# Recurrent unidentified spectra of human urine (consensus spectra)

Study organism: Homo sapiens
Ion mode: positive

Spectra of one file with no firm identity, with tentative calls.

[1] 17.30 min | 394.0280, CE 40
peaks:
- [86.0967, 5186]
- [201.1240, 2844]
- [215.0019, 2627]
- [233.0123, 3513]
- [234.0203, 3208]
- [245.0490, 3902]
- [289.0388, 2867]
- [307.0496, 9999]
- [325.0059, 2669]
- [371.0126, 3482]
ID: Low-mass fragments fit 86.0967 C5H12N+. Possible markers: 86.0967 (leucine or isoleucine immonium).

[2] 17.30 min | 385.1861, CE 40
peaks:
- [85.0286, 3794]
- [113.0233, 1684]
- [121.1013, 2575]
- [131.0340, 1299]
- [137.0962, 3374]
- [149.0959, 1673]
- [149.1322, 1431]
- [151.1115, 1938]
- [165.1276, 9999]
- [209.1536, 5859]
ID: Ion C19H29O8+, likely [M+H]+ of C19H28O8; structure open. (p = 0.84).
Annotated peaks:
- 85.0286: C4H5O2+
- 113.0233: C5H5O3+
- 121.1013: C9H13+
- 131.0340: C5H7O4+
- 137.0962: C9H13O+
- 149.0959: C10H13O+
- 149.1322: C11H17+
- 151.1115: C10H15O+
- 165.1276: C11H17O+
- 209.1536: C13H21O2+

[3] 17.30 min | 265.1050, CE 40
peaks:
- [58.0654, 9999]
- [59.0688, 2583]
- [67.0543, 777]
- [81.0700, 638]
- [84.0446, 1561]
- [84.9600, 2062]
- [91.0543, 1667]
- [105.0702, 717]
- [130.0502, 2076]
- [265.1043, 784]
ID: Low-mass fragments fit 130.0502 C5H8NO3+, 105.0702 C8H9+, 91.0543 C7H7+, 84.0446 C4H6NO+, 81.0700 C6H9+, 67.0543 C5H7+, 58.0654 C3H8N+. Possible markers: 91.0543 (benzyl or tropylium), 84.0446 (glutamate or glutamine fragment).

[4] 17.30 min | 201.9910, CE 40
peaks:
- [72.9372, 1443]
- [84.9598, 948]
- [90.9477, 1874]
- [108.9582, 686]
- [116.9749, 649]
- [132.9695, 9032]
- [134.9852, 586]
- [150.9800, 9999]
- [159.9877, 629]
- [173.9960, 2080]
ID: Reads as inorganic or metal-containing ion. (p = 0.80)

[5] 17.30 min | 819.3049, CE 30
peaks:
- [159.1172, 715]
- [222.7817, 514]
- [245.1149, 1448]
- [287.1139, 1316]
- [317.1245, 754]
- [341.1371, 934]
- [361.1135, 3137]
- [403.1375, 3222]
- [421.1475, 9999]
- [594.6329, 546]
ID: Ion formula probably C38H52NaO18+. (p = 0.58).
Annotated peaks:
- 159.1172: C12H15+
- 245.1149: C13H18NaO3+
- 287.1139: C13H19O7+
- 317.1245: C14H21O8+
- 341.1371: C18H22NaO5+
- 361.1135: C15H21O10+
- 403.1375: C19H24NaO8+
- 421.1475: C19H26NaO9+

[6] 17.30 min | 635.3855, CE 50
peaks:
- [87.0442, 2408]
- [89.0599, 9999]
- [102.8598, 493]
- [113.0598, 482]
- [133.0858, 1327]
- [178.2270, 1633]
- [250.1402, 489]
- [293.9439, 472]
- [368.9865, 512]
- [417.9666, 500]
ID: Likely HO-PEG14-OH, OCCOCCOCCOCCOCCOCCOCCOCCOCCOCCOCCOCCOCCOCCO (C28H58O15, [M+H]+). Likely class: Organooxygen compounds. (p = 0.87).
Possible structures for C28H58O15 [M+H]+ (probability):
- HO-PEG14-OH, OCCOCCOCCOCCOCCOCCOCCOCCOCCOCCOCCOCCOCCOCCO: 0.87
- none of these: 0.13
Annotated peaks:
- 87.0442: C4H7O2+
- 89.0599: C4H9O2+ (piece *CCOCCO)
- 113.0598: C6H9O2+
- 133.0858: C6H13O3+ (piece *CCOCCOCCO)

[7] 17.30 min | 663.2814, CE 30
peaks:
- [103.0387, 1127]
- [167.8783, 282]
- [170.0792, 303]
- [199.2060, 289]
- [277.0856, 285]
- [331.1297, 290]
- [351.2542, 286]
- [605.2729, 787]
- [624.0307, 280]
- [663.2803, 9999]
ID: Low-mass fragments fit 103.0387 C4H7O3+.

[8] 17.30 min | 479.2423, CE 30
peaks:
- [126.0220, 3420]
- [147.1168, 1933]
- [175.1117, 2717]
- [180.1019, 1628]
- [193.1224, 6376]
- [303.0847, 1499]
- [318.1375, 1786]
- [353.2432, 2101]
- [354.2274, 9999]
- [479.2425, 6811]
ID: Low-mass fragments fit 147.1168 C11H15+.

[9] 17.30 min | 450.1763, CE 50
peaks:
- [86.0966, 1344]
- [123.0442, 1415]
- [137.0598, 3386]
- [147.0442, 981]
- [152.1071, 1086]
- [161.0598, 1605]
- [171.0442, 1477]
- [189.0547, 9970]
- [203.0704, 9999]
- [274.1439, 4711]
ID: Ion C22H28NO9+, likely [M+H]+ of C22H27NO9; structure open. This scan alone may not settle the call. (p = 0.91).
Possible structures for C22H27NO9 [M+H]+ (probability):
- O=C(O)C1OC(Oc2cc(C=CC=CC(=O)N3CCCCC3)ccc2O)C(O)C(O)C1O: 0.12
- O=C(O)C1OC(Oc2ccc(C=CC=CC(=O)N3CCCCC3)cc2O)C(O)C(O)C1O (in silico): 0.11
- none of these: 0.77
Annotated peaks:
- 86.0966: C5H12N+
- 123.0442: C7H7O2+
- 137.0598: C8H9O2+
- 147.0442: C9H7O2+
- 152.1071: C9H14NO+
- 161.0598: C10H9O2+
- 171.0442: C11H7O2+
- 189.0547: C11H9O3+
- 203.0704: C12H11O3+
- 274.1439: C16H20NO3+

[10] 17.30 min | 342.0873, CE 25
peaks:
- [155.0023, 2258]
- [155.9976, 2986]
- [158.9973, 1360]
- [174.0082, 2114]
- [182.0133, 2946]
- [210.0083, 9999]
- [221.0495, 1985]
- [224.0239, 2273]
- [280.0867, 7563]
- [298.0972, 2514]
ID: Reads as metal adduct ion. (p = 0.62)

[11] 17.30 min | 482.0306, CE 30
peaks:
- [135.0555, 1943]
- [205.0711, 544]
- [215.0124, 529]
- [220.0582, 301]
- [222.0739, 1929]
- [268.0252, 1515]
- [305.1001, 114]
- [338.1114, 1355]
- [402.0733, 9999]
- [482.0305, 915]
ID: Ion C16H15F3N3O7S2+, likely [M+H]+ of C16H14F3N3O7S2; structure open. This scan alone may not settle the call. (p = 0.92).
Possible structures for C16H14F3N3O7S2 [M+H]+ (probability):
- Cc1c(OCC(F)(F)F)ccnc1CS(=O)(=O)c1nc2ccc(OS(=O)(=O)O)cc2[nH]1 (in silico): 0.08
- Cc1c(OCC(F)(F)F)ccnc1CS(=O)(=O)c1nc2c(OS(=O)(=O)O)cccc2[nH]1 (in silico): 0.03
- none of these: 0.89
Annotated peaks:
- 135.0555: C7H7N2O+
- 205.0711: C8H13O6+
- 222.0739: C9H11F3NO2+
- 402.0733: C16H15F3N3O4S+ (loss of SO3)
- 482.0305: C16H15F3N3O7S2+ (precursor)

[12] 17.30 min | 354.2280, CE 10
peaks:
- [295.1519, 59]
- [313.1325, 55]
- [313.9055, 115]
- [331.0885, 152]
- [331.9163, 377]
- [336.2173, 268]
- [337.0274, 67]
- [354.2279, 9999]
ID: Ion formula probably C19H32NO5+. This scan alone may not settle the call.

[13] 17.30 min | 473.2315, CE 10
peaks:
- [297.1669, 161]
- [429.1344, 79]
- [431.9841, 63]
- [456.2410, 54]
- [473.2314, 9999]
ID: Ion formula probably C22H37N2O7S+. This scan alone may not settle the call.

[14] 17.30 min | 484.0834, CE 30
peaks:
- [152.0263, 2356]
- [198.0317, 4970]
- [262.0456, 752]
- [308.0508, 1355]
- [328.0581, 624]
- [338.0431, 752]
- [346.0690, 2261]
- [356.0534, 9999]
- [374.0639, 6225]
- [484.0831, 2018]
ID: Tentatively O=C(O)C1OC(OC(=O)C(c2ccccc2Cl)N2CCc3sccc3C2)C(O)C(O)C1O or a related isomer (C21H22ClNO8S, [M+H]+). This scan alone may not settle the call. (p = 0.69).
Possible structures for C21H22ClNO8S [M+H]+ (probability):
- O=C(O)C1OC(OC(=O)C(c2ccccc2Cl)N2CCc3sccc3C2)C(O)C(O)C1O: 0.69
- none of these: 0.31
Annotated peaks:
- 152.0263: C8H7ClN+
- 198.0317: C9H9ClNO2+
- 262.0456: C14H13ClNS+
- 308.0508: C15H15ClNO2S+
- 328.0581: C14H15ClNO6+
- 338.0431: C15H13ClNO6+
- 346.0690: C14H17ClNO7+
- 356.0534: C15H15ClNO7+
- 374.0639: C15H17ClNO8+
- 484.0831: C21H23ClNO8S+ (precursor)

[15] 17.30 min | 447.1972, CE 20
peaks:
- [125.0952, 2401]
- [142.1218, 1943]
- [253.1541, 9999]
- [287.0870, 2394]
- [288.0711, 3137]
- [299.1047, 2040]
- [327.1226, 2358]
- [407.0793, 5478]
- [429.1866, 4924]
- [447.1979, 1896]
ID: Ion formula probably C19H31N2O10+. This ion alone may not settle the call. (p = 0.83).
Annotated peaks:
- 253.1541: C13H21N2O3+
- 287.0870: C11H15N2O7+
- 288.0711: C11H14NO8+
- 429.1866: C19H29N2O9+ (loss of H2O)
- 447.1979: C19H31N2O10+ (precursor)

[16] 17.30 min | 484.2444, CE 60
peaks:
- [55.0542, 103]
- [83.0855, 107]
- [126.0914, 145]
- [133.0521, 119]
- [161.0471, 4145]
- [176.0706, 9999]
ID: Formula candidates: C26H34N3O6+, score 0.45.

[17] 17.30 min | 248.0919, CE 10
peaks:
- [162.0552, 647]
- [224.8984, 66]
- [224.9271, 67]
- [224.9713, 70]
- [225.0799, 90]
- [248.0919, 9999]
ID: Ion formula probably C13H14NO4+. (p = 0.53).
Possible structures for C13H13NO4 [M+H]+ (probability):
- 4-[(2-oxo-1H-quinolin-7-yl)oxy]butanoic acid, O=C(O)CCCOc1ccc2ccc(=O)[nH]c2c1: 0.16
- none of these: 0.84
Annotated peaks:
- 162.0552: C9H8NO2+ (loss of C4H6O2)
- 248.0919: C13H14NO4+ (precursor)

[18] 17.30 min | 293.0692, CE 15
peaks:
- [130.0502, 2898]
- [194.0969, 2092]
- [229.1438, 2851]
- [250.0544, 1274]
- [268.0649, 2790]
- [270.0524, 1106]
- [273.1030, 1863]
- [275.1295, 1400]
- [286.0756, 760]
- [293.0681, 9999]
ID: No confident match or formula.

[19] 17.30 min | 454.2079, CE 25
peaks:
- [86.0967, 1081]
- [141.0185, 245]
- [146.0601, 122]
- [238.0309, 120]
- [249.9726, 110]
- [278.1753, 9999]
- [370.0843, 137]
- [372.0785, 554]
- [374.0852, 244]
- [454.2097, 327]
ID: Ion C22H32NO9+, likely [M+H]+ of C22H31NO9; structure open. This scan alone may not settle the call. (p = 0.74).
Annotated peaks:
- 86.0967: C5H12N+
- 278.1753: C16H24NO3+
- 454.2097: C22H32NO9+ (precursor)

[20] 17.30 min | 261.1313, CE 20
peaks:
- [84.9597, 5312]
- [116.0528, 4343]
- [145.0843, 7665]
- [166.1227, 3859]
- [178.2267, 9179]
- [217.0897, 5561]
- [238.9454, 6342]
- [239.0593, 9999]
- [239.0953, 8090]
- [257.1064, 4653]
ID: The ion is C10H22NaO6+. This ion alone may not settle the call. Some main peaks are unassigned, so the spectrum may be mixed.

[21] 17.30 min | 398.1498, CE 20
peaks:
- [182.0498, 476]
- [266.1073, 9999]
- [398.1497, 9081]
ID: Tentatively 2-Methylthioribosyl-trans-zeatin, CSc1nc(NCC=C(C)CO)c2ncn(C3OC(CO)C(O)C3O)c2n1 (C16H23N5O5S, [M+H]+). (p = 0.70).
Possible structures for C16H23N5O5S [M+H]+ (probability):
- 2-Methylthioribosyl-trans-zeatin, CSc1nc(NCC=C(C)CO)c2ncn(C3OC(CO)C(O)C3O)c2n1: 0.70
- none of these: 0.30
Annotated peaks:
- 182.0498: C6H8N5S+
- 266.1073: C11H16N5OS+
- 398.1497: C16H24N5O5S+ (precursor)

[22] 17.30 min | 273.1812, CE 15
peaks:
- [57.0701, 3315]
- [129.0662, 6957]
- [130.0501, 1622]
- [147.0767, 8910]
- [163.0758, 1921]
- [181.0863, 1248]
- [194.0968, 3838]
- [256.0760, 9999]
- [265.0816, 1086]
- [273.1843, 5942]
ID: Low-mass fragments fit 147.0767 C5H11N2O3+, 130.0501 C5H8NO3+, 129.0662 C5H9N2O2+, 57.0701 C4H9+.

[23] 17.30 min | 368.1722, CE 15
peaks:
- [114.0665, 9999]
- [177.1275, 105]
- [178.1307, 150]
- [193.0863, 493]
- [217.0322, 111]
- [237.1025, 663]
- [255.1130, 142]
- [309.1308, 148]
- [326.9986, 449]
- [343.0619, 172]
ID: Formula candidates: C19H22N5O3+, score 0.70. The first would be C19H21N5O3 as [M+H]+. Under C19H22N5O3+: main product ions: 237.1025 C15H13N2O+, 193.0863 C11H13O3+, 114.0665 C4H8N3O+.

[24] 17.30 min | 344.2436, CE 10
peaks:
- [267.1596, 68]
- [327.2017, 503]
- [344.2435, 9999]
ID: Ion formula probably C18H34NO5+. This scan alone may not settle the call.

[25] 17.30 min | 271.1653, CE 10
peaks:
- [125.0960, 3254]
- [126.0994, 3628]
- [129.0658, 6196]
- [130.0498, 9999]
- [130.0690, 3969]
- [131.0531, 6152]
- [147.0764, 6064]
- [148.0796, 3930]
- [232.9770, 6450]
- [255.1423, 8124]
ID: The ion is C13H23N2O4+.

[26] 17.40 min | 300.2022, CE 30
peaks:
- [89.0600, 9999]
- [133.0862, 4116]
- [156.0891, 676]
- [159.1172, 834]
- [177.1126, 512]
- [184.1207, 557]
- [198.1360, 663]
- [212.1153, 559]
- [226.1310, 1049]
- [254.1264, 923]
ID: Tentatively Hexaethylene glycol, OCCOCCOCCOCCOCCOCCO (C12H26O7, [M+NH4]+). (p = 0.56).
Possible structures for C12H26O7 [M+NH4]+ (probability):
- Hexaethylene glycol, OCCOCCOCCOCCOCCOCCO: 0.56
- none of these: 0.44
Annotated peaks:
- 89.0600: C4H9O2+
- 133.0862: C6H13O3+

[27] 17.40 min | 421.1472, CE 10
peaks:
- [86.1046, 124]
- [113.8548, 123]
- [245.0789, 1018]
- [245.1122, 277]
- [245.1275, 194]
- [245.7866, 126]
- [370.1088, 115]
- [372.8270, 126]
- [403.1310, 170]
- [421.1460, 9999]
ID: Ion formula probably C19H26NaO9+.

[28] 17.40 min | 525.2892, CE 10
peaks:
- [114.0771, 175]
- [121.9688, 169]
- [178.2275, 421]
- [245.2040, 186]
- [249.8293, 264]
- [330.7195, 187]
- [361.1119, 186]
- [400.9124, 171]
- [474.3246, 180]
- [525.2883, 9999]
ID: Ion formula probably C22H46NaO12+. This ion alone may not settle the call.

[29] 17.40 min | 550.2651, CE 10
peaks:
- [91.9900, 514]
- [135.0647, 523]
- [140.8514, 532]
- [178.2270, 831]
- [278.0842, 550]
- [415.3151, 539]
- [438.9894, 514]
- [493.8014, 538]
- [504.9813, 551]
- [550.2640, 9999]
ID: Ion formula probably C28H40NO10+. This scan alone may not settle the call.

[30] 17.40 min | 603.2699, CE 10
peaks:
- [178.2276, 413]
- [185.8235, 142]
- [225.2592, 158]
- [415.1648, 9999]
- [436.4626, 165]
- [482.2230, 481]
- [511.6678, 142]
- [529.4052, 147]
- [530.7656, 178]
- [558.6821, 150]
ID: Formula candidates: C23H41F2N4O12+, score 0.99. The first would be C23H40F2N4O12 as [M+H]+. Under C23H41F2N4O12+: fragments: 482.2230 C20H36NO12+, 415.1648 C14H25F2N4O8+.

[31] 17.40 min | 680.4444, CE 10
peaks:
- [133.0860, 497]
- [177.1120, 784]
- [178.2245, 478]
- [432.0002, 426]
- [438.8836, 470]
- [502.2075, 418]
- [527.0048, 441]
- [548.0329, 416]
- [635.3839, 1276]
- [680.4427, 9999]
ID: Ion formula probably C30H66NO15+. This scan alone may not settle the call.

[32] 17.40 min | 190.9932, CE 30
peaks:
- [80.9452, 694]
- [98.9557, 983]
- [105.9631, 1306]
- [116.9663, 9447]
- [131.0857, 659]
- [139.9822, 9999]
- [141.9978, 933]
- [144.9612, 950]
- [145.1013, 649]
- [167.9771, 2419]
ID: Reads as inorganic or metal-containing ion. (p = 0.80)

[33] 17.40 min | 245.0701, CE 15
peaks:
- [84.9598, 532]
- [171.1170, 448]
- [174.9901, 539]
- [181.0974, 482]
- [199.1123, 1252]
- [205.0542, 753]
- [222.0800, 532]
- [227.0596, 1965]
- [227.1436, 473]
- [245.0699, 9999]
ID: Neutral losses: H2O to 227.0596.

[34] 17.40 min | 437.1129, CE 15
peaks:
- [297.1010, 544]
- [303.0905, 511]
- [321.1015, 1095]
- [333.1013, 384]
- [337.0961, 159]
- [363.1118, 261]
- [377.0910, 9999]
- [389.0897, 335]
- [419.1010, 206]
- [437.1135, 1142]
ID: Neutral losses: C2H4O2 to 377.0910. Formula candidates: C17H25O11S+, score 0.25.
